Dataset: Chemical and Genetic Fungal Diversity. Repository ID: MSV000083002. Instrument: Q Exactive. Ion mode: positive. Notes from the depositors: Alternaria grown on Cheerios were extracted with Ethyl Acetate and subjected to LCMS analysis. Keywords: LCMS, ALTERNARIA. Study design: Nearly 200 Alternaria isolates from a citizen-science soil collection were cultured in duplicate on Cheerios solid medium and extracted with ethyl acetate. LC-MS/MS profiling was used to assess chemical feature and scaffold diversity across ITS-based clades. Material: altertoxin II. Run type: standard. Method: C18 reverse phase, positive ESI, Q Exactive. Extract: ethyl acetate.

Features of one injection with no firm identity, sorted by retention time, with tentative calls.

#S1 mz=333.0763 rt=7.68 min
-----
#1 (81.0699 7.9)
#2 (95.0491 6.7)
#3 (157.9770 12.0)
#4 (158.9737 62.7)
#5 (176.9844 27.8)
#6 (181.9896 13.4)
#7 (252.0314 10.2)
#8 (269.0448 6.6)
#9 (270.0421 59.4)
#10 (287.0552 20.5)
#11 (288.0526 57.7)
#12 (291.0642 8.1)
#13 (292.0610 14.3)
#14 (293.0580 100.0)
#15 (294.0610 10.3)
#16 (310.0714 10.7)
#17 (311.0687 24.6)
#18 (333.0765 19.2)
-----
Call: Best ion formula, uncertain: C20H13O5+. This spectrum alone may not be enough to confirm it. Much of the strong signal is not assigned to this ion.

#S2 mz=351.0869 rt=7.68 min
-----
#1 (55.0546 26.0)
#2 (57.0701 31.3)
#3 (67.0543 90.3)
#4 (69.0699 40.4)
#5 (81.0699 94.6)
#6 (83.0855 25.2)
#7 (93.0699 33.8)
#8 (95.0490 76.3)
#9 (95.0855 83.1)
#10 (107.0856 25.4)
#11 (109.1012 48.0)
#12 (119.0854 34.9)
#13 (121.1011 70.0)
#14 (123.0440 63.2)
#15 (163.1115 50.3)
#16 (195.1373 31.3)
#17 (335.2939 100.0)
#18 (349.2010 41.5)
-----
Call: Small ions: 121.1011 C9H13+, 119.0854 C9H11+, 109.1012 C8H13+, 107.0856 C8H11+, 95.0855 C7H11+, 93.0699 C7H9+, 83.0855 C6H11+, 81.0699 C6H9+, 69.0699 C5H9+, 67.0543 C5H7+, 57.0701 C4H9+, 55.0546 C4H7+. No confident formula. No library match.

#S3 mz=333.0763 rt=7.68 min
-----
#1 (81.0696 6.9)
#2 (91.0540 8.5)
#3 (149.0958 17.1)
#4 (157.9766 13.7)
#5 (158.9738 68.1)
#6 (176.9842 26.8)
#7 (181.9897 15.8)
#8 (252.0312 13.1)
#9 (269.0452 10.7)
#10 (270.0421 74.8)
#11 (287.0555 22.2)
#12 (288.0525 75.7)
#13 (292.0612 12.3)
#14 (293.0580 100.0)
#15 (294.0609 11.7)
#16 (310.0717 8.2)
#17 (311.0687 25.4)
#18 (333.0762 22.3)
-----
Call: Best ion formula, uncertain: C20H13O5+. This spectrum alone may not be enough to confirm it. Much of the strong signal is not assigned to this ion.
